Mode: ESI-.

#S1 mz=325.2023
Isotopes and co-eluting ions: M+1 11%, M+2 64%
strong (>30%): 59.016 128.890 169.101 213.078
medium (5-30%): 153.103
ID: Best ion formula, uncertain: C18H29O5-. A better scan would help confirm this. RT = 149 s CE 30.
Assigned peaks: 169.101 C13H13- | 213.078 C10H13O5-
Structure candidates for C18H30O5 [M-H]-, most likely first: CC1C(O)C=C2CCCCC2C1CCC(O)CC(O)CC(=O)O 0.10 | something else 0.90

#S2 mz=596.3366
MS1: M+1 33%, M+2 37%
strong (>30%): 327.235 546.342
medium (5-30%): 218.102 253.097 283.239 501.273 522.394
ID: [M+Cl]- of C32H51NO7; a weak lead is LDGCC 22:6, CCC=CCC=CCC=CCC=CCC=CCC=CCCC(=O)OCC(O)COC(OCC[N+](C)(C)C)C(=O)[O-] or something close to it. RT = 150 s CE 30.
Assigned peaks: 218.102 C9H16NO5- | 253.097 C14H18ClO2- | 327.235 C22H31O2- | 501.273 C30H42ClO4- (loss of C2H9NO3) | 546.342 C31H48NO7- (loss of CH3Cl)

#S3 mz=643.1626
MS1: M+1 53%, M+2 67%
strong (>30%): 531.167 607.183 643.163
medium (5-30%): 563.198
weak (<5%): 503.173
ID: Precursor loses HCl to 607.183. Candidate ion formulas, none certain: C25H36ClO17- (96% of fragment height). RT = 150 s CE 30.

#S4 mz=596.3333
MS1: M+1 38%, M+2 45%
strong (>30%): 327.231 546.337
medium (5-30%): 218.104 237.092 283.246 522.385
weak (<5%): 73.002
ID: Best ion formula, uncertain: C32H51ClNO7-. RT = 151 s CE 30.

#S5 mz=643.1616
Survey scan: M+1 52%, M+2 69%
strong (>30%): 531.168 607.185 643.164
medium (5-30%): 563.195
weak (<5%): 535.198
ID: Precursor loses HCl to 607.185, HPO3 to 563.195. Candidate ion formulas, none certain: C38H28ClN2O6- (100% of fragment height); C25H36ClO17- (100% of fragment height). RT = 154 s CE 30.

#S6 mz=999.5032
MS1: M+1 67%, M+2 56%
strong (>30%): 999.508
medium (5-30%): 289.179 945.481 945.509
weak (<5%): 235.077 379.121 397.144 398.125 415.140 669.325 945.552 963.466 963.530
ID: Precursor loses HCl to 963.530, 3 H2O to 945.481. RT = 158 s CE 30.

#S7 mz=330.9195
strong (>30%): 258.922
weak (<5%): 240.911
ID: Likely metal adduct ion. RT = 158 s CE 30.

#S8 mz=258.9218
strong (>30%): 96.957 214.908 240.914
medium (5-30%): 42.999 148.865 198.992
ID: Likely inorganic or metal-containing ion. RT = 159 s CE 30.

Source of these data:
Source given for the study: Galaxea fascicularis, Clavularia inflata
MS platform: ABI Sciex 6600 TripleTOF
Sample metadata: treatment: control (27 °C); material: whole coral holobiont; method: HILIC, negative mode; time: 72 h; chromatography: HILIC; ACQUITY UPLC BEH Amide (100 x 2.1mm,1.7um)
Data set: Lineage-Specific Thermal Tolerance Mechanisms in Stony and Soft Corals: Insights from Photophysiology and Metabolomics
